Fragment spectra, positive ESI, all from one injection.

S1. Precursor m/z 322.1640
* {"mz": 120.081, "i": 368} = C8H10N+
* {"mz": 125.844, "i": 186}
* {"mz": 138.052, "i": 700}
* {"mz": 225.121, "i": 1582}
* {"mz": 262.144, "i": 8495} = C15H20NO3+ loss of C2H4O2
* {"mz": 276.158, "i": 400}
* {"mz": 322.166, "i": 9999} = C17H24NO5+ precursor
Call: Best ion formula, uncertain: C17H24NO5+. tR 1.9 min.

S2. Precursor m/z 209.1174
* {"mz": 93.070, "i": 4069} = C7H9+
* {"mz": 119.086, "i": 9936} = C9H11+ loss of C3H6O3
* {"mz": 125.060, "i": 2820} = C7H9O2+ loss of C5H8O
* {"mz": 131.086, "i": 2780} = C10H11+ loss of C2H6O3
* {"mz": 135.080, "i": 3383} = C9H11O+ loss of C3H6O2
* {"mz": 145.101, "i": 2729} = C11H13+ loss of CH2O2 + H2O
* {"mz": 149.096, "i": 9999} = C10H13O+ loss of C2H4O2
* {"mz": 163.075, "i": 3842} = C10H11O2+ loss of C2H6O
* {"mz": 163.112, "i": 6518} = C11H15O+ loss of CH2O2
* {"mz": 209.117, "i": 7587} = C12H17O3+ precursor
Call: Tentatively 12-hydroxyjasmonic acid, O=C(O)CC1CCC(=O)C1CC=CCCO or a related isomer (C12H18O4, [M+H-H2O]+). tR 1.8 min.
Chance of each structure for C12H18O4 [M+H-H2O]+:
- 0.11 12-hydroxyjasmonic acid, O=C(O)CC1CCC(=O)C1CC=CCCO
- 0.06 4'-hydroxyjasmonic acid, CC(O)C=CCC1C(=O)CCC1CC(=O)O
- 0.83 something else

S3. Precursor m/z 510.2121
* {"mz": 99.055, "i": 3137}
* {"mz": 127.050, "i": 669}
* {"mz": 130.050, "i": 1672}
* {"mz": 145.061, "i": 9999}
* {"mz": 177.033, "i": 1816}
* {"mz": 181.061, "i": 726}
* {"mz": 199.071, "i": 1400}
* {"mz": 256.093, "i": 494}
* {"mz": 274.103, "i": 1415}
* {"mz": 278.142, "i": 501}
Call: Tentative formulas, best first: C20H36N3O10S+ (score 0.13, explains 100%). Fragments with one fitting formula: 145.061 C5H9N2O3+, 130.050 C5H8NO3+, 127.050 C5H7N2O2+, 99.055 C4H7N2O+. tR 1.9 min.

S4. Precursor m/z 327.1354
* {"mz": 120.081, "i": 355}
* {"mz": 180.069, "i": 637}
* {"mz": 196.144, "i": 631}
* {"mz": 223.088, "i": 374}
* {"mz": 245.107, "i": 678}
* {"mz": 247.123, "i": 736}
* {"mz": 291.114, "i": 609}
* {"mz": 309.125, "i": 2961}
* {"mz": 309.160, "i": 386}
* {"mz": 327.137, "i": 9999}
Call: Mass differences fit H2O to 309.125, 2 H2O to 291.114. Fragments with one fitting formula: 120.081 C8H10N+. tR 1.9 min.

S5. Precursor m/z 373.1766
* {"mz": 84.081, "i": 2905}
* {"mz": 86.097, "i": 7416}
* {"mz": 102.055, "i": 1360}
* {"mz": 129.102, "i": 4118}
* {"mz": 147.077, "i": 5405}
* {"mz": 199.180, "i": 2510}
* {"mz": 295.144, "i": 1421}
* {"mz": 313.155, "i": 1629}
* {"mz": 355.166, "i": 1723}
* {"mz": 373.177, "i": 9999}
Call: Tentative formulas, best first: C20H25N2O5+ (score 0.75, explains 91%). If right, neutral C20H24N2O5, [M+H]+. Assuming C20H25N2O5+: fragment formulas: 355.166 C20H23N2O4+, 313.155 C18H21N2O3+, 295.144 C18H19N2O2+, 147.077 C5H11N2O3+, 129.102 C6H13N2O+, 102.055 C4H8NO2+, 86.097 C5H12N+, 84.081 C5H10N+. Mass differences fit H2O to 355.166, C2H4O2 to 313.155. tR 2.0 min.

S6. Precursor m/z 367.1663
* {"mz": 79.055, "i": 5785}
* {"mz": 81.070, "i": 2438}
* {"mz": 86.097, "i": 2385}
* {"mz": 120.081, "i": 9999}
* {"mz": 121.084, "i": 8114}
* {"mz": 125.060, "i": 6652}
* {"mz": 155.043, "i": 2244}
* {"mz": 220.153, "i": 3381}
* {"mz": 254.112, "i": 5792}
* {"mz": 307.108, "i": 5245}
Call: Fragments with one fitting formula: 125.060 C7H9O2+, 120.081 C8H10N+, 86.097 C5H12N+, 81.070 C6H9+, 79.055 C6H7+. tR 1.9 min.

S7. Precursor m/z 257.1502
* {"mz": 83.061, "i": 1745} = C4H7N2+
* {"mz": 84.045, "i": 5488} = C4H6NO+
* {"mz": 84.064, "i": 781}
* {"mz": 86.097, "i": 9999} = C5H12N+
* {"mz": 129.066, "i": 692} = C5H9N2O2+
* {"mz": 141.066, "i": 751} = C6H9N2O2+
* {"mz": 142.098, "i": 404}
* {"mz": 146.118, "i": 5375} = C7H16NO2+
* {"mz": 197.129, "i": 5888} = C10H17N2O2+ loss of C2H4O2
* {"mz": 225.124, "i": 406} = C11H17N2O3+ loss of CH4O
Call: Ion C12H21N2O4+, likely [M+H]+ of C12H20N2O4; structure open. Likely class: Carboxylic acids and derivatives. tR 2.0 min.
Chance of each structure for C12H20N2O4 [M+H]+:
- 0.18 Pyroglutamylleucine methyl ester, COC(=O)C(CC(C)C)NC(=O)C1CCC(=O)N1
- 0.82 something else

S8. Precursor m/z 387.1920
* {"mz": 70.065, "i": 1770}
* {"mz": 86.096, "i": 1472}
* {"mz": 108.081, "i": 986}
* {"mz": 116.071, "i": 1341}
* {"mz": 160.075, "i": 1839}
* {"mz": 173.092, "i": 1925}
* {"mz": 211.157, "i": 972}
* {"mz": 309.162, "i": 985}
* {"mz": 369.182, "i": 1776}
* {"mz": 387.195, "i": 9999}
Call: Tentative formulas, best first: C13H33N4O5P2+ (score 0.27, explains 95%). Mass differences fit H2O to 369.182. Fragments with one fitting formula: 173.092 C7H13N2O3+, 160.075 C10H10NO+, 116.071 C5H10NO2+, 108.081 C7H10N+, 86.096 C5H12N+, 70.065 C4H8N+. tR 1.8 min.

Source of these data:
Source given for the study: environmental samples
Instrument: Q Exactive
Preparation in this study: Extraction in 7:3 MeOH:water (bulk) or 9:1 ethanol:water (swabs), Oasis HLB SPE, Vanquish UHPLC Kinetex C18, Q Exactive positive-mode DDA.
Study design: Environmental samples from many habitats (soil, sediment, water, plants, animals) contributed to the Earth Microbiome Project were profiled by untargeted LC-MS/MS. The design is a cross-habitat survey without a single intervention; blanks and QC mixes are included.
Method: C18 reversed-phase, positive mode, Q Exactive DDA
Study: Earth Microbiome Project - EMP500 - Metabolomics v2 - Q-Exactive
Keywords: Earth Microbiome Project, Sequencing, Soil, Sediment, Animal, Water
